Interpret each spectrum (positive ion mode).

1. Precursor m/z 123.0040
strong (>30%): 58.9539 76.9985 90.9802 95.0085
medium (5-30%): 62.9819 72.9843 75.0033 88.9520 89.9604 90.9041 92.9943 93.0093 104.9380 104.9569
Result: Reads as inorganic or metal-containing ion. This scan alone may not settle the call. Observed at 8.6 min.

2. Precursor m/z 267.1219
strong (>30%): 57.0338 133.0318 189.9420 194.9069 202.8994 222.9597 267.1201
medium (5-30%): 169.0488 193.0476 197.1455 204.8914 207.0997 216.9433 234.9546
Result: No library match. Formula: undetermined. Losses from the precursor: C2H4O2 to 207.0997. Observed at 8.6 min.

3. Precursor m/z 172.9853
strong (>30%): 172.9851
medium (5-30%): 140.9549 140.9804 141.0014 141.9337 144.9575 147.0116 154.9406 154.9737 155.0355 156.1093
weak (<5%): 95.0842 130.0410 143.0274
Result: Reads as inorganic or metal-containing ion. This scan alone may not settle the call. Observed at 8.6 min.

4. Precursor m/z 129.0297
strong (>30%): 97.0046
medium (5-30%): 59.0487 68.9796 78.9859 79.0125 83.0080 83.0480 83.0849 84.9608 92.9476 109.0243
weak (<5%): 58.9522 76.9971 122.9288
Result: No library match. Formula: undetermined. Observed at 8.6 min.

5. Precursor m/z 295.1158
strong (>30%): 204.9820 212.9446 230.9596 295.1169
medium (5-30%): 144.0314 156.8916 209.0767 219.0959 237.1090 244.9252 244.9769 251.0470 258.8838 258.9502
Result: Ion formula probably C13H20NaO6+. This spectrum alone may not be enough to confirm it. Some main peaks are unassigned, so the spectrum may be mixed. Observed at 8.6 min.

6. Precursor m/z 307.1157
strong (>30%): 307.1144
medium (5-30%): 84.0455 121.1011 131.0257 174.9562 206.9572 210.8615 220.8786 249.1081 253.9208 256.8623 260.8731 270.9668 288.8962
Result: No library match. Formula: undetermined. Observed at 8.8 min.

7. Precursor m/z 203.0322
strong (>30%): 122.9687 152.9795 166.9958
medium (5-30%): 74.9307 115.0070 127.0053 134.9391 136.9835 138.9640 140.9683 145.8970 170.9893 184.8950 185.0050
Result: Reads as inorganic or metal-containing ion. Observed at 8.8 min.

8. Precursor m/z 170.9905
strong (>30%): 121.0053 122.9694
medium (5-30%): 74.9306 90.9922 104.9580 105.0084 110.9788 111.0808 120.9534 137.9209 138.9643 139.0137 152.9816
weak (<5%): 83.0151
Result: Reads as inorganic or metal-containing ion. Observed at 8.8 min.

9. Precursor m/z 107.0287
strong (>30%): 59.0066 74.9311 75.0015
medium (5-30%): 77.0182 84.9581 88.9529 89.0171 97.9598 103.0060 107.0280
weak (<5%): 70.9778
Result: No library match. Formula: undetermined. Losses from the precursor: H2O to 89.0171, CH2O to 77.0182, CH4O to 75.0015. Observed at 8.8 min.

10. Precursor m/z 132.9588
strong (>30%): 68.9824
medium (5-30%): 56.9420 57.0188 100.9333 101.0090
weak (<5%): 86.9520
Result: Reads as inorganic or metal-containing ion. Observed at 8.9 min.

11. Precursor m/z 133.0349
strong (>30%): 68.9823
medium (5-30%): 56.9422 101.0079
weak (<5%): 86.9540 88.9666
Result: Likely magnesium adduct ion: MgC3H9O4+. Observed at 8.9 min.

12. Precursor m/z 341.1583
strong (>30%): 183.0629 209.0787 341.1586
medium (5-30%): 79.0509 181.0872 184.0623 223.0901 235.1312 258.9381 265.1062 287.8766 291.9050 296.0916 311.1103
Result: Ion formula probably C15H26NaO7+. This spectrum alone may not be enough to confirm it. Observed at 8.9 min.
Peaks:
  181.0872: C10H13O3+
  183.0629: C7H12NaO4+
  209.0787: C9H14NaO4+
  235.1312: C12H20NaO3+
  311.1103: C13H20NaO7+ (loss of C2H6)
  341.1586: precursor

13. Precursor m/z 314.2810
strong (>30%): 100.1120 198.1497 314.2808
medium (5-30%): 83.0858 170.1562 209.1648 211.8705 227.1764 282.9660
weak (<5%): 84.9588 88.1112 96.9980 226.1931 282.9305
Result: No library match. Formula candidates: C17H36N3O2+, score 0.55. The first would be C17H35N3O2 as [M+H]+. Under C17H36N3O2+: fragment formulas: 227.1764 C12H23N2O2+, 198.1497 C11H20NO2+, 100.1120 C6H14N+, 88.1112 C5H14N+, 83.0858 C6H11+. Observed at 8.9 min.

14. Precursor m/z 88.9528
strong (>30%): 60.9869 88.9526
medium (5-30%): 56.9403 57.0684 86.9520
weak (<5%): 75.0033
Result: Reads as inorganic or metal-containing ion. Observed at 9.0 min.

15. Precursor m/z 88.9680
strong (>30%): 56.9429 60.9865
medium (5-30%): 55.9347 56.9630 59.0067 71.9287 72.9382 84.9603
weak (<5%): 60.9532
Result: Reads as inorganic or metal-containing ion. Observed at 9.0 min.

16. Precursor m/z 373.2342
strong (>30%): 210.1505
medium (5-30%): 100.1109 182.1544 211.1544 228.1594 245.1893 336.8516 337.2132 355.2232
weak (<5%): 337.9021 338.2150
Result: Ion formula probably C18H33N2O6+. This spectrum alone may not be enough to confirm it. Observed at 9.0 min.

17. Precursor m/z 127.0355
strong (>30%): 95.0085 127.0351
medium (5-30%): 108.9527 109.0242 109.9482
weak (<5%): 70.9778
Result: Likely magnesium adduct ion: MgC3H7N2O2+. This scan alone may not settle the call. Observed at 9.0 min.

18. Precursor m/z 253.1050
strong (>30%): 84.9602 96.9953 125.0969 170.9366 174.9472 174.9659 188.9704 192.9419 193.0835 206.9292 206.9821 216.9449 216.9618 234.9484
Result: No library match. Formula: undetermined. Losses from the precursor: C2H4O2 to 193.0835. Observed at 9.0 min.

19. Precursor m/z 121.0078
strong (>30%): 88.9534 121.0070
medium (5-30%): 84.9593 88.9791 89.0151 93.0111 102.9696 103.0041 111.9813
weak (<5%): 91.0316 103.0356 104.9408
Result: Reads as inorganic or metal-containing ion. Observed at 9.1 min.

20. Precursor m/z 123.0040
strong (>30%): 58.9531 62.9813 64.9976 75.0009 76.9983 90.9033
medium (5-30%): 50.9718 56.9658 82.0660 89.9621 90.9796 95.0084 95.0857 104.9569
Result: Reads as inorganic or metal-containing ion. This scan alone may not settle the call. Observed at 9.1 min.

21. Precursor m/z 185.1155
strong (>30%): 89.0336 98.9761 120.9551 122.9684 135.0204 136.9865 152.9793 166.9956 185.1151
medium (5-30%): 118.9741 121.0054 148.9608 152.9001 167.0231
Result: Ion formula C8H18NaO3+; adduct and structure open. Another ion of the same compound would help confirm this. Some main peaks are unassigned, so the spectrum may be mixed. Observed at 9.1 min.

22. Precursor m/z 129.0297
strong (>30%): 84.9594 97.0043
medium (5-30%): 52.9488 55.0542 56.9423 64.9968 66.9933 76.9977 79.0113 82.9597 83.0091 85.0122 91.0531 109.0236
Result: Reads as inorganic or metal-containing ion. This scan alone may not settle the call. Observed at 9.1 min.

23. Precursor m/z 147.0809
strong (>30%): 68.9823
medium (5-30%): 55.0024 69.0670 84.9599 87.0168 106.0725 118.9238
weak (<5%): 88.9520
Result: Ion formula probably C10H11O+. Some main peaks are unassigned, so the spectrum may be mixed. Observed at 9.1 min.

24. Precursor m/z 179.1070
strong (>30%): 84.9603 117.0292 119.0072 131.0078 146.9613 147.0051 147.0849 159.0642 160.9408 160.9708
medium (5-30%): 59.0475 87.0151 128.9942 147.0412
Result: Likely formula C11H14O2 ([M+H]+, ion C11H15O2+). Some main peaks are unassigned, so the spectrum may be mixed. Observed at 9.2 min.

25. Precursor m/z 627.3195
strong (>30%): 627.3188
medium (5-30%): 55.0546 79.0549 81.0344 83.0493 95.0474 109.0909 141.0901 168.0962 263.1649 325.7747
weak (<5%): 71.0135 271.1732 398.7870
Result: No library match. Formula: undetermined. Observed at 9.2 min.

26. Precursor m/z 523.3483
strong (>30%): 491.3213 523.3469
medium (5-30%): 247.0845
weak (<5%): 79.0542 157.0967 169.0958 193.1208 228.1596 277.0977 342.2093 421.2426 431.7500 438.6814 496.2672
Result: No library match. Formula: undetermined. Losses from the precursor: CH4O to 491.3213. Observed at 9.3 min.

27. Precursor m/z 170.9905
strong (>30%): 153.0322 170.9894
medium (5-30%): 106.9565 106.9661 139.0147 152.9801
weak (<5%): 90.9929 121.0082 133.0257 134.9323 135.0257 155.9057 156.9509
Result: Likely calcium adduct ion: CaC4H7N2OS+. Observed at 9.3 min.

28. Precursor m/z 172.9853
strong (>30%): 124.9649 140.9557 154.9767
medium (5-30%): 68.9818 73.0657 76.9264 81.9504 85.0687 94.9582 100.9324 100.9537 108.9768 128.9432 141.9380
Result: Reads as inorganic or metal-containing ion. This scan alone may not settle the call. Observed at 9.3 min.

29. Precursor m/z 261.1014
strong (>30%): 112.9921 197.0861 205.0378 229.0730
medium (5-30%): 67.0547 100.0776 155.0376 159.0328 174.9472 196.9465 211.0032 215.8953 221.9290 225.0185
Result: Likely calcium adduct ion: CaC10H21O5+. This scan alone may not settle the call. Observed at 9.4 min.

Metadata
Source: Mus musculus
Instrument: 6545 Q-TOF LC/MS
Study design: Bronchoalveolar lavage fluid from mice with or without induced acute respiratory distress syndrome was analysed by untargeted metabolomics. ARDS mice were treated with engineered extracellular vesicles carrying IL-10 or IL-4, and compared with sham-treated and LPS-only mice and with healthy controls.
Sample metadata: extract: chloroform-methanol-water (1:3:1); material: bronchoalveolar lavage fluid; treatment: IL-4 engineered extracellular vesicles; latitude and longitude as deposited: 40.00 N, 83.02 W; health: ARDS (acute respiratory distress syndrome)
Data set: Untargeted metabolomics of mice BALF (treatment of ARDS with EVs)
